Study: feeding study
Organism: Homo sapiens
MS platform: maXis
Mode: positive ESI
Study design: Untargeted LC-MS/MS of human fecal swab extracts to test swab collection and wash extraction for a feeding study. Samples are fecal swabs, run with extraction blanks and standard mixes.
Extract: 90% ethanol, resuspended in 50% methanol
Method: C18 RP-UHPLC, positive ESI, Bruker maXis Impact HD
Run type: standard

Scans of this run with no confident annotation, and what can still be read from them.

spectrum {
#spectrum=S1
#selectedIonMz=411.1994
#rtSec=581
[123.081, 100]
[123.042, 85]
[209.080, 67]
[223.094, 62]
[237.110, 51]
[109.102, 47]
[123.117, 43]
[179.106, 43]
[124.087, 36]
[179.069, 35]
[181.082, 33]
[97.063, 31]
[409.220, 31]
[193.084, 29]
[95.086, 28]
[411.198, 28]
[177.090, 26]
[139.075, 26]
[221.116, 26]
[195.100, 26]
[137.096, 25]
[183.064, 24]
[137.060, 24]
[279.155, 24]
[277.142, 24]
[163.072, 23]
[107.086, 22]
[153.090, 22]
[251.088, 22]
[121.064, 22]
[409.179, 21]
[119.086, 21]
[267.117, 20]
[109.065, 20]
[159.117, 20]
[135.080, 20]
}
Losses from the precursor: C5H8O4 to 279.155. By mass alone: 159.117 C12H15+, 119.086 C9H11+, 109.102 C8H13+, 107.086 C8H11+, 95.086 C7H11+. No formula scored well. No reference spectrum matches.

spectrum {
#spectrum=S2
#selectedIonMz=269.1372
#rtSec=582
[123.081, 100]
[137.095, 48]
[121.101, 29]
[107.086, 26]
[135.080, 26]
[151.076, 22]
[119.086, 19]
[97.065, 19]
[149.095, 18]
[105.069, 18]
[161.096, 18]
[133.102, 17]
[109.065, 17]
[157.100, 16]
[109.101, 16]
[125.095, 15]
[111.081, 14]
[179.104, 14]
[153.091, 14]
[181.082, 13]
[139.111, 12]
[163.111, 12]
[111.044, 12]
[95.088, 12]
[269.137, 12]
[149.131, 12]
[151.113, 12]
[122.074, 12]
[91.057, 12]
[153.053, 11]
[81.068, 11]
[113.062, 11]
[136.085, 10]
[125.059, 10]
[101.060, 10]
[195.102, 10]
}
Losses from the precursor: C6H10O5 to 107.086. By mass alone: 151.113 C10H15O+, 107.086 C8H11+. Tentative formulas, best first: C14H21O5+ (92% of fragment height). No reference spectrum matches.

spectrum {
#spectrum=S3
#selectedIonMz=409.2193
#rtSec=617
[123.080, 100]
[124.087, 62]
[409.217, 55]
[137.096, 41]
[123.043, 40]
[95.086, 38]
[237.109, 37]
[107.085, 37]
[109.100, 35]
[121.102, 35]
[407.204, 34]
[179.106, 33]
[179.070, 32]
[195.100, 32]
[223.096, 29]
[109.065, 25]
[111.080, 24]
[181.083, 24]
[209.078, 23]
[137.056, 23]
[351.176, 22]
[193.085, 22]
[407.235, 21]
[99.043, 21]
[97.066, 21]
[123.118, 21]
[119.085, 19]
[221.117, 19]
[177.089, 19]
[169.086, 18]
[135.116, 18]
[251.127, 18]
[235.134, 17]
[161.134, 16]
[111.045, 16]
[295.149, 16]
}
Tentative composition C20H34NaO7+. This spectrum alone may not be enough to confirm it. Estimated probability 0.67.

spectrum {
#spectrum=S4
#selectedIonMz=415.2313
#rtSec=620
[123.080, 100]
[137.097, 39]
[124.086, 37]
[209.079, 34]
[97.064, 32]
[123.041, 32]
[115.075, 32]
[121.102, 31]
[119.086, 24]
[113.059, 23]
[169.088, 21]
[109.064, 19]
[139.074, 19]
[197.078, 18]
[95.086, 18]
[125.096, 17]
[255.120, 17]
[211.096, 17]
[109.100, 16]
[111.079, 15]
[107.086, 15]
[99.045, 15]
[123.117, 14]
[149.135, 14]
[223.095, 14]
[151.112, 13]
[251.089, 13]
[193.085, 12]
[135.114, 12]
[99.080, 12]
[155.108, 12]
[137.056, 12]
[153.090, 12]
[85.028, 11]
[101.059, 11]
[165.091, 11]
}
C21H35O8+; most likely C21H34O8 as [M+H]+. No structure assigned. A better scan would help confirm this. Estimated probability 0.76.

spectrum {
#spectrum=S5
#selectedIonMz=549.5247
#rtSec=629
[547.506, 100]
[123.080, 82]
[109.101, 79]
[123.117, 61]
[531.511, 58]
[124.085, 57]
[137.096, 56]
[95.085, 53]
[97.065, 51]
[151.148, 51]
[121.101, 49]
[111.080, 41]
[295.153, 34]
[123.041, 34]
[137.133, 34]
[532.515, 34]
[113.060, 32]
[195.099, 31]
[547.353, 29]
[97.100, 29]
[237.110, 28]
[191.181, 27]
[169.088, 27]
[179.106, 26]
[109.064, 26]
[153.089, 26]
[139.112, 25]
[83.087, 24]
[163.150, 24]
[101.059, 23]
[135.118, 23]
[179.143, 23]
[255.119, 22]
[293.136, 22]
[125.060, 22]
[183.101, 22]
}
Losses from the precursor: H2O to 531.511. By mass alone: 137.133 C10H17+, 135.118 C10H15+, 97.100 C7H13+, 83.087 C6H11+. Tentative formulas, best first: C36H69O3+ (74% of fragment height). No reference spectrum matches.

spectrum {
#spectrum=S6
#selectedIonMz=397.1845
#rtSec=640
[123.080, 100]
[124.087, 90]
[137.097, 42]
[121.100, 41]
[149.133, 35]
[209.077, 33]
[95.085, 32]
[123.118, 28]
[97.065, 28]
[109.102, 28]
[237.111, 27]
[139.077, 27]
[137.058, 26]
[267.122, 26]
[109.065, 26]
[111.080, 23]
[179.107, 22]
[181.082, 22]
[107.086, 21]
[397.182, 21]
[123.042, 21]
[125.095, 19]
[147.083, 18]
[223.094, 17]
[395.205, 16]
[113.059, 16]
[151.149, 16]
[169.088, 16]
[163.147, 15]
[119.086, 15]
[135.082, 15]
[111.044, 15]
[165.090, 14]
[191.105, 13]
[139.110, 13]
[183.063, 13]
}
Tentative composition C18H30NaO8+. This spectrum alone may not be enough to confirm it. Estimated probability 0.62.

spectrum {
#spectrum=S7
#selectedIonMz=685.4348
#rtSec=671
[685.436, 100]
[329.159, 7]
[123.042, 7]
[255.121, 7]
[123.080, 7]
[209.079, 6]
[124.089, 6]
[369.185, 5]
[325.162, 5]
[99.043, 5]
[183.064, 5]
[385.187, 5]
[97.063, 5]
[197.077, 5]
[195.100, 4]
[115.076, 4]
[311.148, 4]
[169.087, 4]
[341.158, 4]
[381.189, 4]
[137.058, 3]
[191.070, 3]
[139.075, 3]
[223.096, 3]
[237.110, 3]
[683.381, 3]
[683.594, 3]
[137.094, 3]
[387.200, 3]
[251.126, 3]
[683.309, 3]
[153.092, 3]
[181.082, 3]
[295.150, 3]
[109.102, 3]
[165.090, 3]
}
Tentative composition C42H63NaO4P+. Another ion of the same compound would help confirm this.

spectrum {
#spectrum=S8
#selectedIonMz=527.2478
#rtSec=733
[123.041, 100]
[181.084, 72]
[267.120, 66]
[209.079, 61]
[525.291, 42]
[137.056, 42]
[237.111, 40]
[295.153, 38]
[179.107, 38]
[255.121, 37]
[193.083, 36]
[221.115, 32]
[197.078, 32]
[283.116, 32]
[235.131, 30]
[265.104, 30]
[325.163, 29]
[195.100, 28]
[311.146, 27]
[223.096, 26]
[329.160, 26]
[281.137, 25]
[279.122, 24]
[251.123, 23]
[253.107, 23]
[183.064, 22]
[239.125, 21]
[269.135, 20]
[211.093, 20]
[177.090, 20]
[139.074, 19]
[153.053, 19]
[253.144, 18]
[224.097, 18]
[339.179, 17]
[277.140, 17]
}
Tentative formulas, best first: C24H40NaO11+ (95% of fragment height). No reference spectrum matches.

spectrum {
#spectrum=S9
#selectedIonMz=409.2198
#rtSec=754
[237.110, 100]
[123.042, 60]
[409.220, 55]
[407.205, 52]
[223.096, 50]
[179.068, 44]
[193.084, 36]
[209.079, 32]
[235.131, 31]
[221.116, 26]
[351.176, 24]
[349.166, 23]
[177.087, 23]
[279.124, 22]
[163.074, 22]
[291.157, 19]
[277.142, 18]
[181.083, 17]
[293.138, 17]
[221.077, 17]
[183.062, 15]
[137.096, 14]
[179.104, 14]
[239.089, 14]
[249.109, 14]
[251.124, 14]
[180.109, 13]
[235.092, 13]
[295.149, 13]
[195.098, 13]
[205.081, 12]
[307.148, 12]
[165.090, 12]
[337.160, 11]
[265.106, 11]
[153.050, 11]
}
Tentative composition C20H34NaO7+. This spectrum alone may not be enough to confirm it. Estimated probability 0.73.

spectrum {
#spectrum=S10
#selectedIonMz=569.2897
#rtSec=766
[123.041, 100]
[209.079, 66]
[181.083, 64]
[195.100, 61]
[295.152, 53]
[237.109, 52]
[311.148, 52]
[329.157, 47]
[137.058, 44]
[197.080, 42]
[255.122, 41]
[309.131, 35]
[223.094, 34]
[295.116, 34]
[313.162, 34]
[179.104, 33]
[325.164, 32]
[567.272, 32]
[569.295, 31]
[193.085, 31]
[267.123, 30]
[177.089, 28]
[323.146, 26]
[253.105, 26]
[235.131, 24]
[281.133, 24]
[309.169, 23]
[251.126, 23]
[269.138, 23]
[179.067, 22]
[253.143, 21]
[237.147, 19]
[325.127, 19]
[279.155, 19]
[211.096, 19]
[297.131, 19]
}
Tentative formulas, best first: C27H46NaO11+ (100% of fragment height). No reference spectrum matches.

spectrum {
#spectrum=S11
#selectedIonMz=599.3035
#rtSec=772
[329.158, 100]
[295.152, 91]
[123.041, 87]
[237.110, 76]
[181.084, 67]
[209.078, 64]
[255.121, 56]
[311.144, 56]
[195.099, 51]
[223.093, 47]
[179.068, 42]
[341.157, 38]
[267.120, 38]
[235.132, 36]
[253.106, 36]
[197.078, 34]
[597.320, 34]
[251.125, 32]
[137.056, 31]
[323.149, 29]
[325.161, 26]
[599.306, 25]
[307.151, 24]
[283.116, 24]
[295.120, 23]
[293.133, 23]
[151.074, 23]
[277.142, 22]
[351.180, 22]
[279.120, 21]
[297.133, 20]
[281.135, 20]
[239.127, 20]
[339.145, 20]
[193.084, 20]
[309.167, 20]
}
Tentative formulas, best first: C28H48NaO12+ (96% of fragment height). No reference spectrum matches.

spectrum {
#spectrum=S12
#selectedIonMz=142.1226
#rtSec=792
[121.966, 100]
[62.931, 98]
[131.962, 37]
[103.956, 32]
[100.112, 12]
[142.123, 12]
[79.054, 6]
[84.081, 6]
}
Losses from the precursor: C2H2O to 100.112. C8H16NO+; most likely C8H15NO as [M+H]+. No structure assigned. Some main peaks are unassigned, so the spectrum may be mixed.

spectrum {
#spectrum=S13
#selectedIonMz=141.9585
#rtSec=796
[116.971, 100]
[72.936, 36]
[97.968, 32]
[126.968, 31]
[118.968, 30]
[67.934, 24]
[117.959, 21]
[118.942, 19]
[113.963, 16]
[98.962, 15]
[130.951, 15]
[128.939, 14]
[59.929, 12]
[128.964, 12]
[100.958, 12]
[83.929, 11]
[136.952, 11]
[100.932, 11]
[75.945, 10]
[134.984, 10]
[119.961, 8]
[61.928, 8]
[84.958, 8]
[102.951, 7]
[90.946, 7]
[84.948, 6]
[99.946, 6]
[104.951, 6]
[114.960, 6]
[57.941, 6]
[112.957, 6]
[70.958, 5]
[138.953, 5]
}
Reads as inorganic or metal-containing ion. Estimated probability 0.80.

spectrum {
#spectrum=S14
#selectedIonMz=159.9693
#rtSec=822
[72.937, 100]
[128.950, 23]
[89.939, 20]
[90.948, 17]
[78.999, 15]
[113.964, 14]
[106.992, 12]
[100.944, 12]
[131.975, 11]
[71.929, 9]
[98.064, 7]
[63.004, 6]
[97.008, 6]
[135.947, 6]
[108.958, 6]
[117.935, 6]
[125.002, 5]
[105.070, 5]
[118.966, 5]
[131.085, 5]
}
Reads as inorganic or metal-containing ion. Estimated probability 0.80.
